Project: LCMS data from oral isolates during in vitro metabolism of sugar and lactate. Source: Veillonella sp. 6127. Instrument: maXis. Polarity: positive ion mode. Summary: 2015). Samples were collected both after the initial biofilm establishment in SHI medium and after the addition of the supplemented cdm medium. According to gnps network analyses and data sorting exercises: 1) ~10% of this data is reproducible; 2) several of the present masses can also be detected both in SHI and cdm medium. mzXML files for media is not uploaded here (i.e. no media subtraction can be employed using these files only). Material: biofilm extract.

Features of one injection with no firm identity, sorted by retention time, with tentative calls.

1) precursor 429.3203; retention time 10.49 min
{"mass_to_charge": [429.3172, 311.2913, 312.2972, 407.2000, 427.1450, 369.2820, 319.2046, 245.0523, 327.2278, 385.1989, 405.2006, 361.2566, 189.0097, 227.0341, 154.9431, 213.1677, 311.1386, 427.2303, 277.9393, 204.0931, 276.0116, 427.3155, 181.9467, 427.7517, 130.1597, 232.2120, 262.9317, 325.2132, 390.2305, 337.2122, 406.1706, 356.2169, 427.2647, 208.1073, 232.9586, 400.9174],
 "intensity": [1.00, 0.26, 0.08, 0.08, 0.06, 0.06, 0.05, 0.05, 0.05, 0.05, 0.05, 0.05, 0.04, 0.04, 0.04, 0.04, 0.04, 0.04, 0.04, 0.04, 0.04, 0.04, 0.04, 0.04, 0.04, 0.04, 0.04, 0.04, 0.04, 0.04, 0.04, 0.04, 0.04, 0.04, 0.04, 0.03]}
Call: Losses from the precursor: C5H8 to 361.2566. Low-mass fragments fit 130.1597 C8H20N+.

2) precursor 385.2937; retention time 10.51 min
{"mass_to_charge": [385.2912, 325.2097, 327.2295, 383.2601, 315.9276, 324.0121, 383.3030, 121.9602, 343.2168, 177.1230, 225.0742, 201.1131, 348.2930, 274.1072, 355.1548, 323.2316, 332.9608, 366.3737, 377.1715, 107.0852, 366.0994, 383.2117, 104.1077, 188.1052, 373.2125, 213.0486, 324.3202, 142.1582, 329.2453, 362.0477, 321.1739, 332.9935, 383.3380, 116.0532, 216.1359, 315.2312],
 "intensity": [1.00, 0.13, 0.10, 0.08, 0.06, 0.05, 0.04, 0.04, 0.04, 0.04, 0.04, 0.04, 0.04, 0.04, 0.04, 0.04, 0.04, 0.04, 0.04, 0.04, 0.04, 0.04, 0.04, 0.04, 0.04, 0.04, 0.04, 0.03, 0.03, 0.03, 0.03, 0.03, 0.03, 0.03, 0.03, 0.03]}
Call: Low-mass fragments fit 142.1582 C9H20N+, 104.1077 C5H14NO+.

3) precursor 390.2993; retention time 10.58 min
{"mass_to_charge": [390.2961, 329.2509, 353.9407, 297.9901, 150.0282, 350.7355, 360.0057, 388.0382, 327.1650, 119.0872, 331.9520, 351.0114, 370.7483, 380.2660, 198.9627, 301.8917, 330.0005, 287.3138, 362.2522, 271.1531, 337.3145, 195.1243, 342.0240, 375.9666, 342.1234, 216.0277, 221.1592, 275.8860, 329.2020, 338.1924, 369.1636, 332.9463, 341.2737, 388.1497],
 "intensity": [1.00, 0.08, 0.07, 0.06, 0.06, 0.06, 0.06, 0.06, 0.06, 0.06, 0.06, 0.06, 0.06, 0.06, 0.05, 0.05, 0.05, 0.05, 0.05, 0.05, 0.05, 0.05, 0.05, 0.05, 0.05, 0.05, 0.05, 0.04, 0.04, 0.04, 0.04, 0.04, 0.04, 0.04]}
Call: Best ion formula, uncertain: C22H41NNaO3+. Another ion of the same compound would help confirm this.
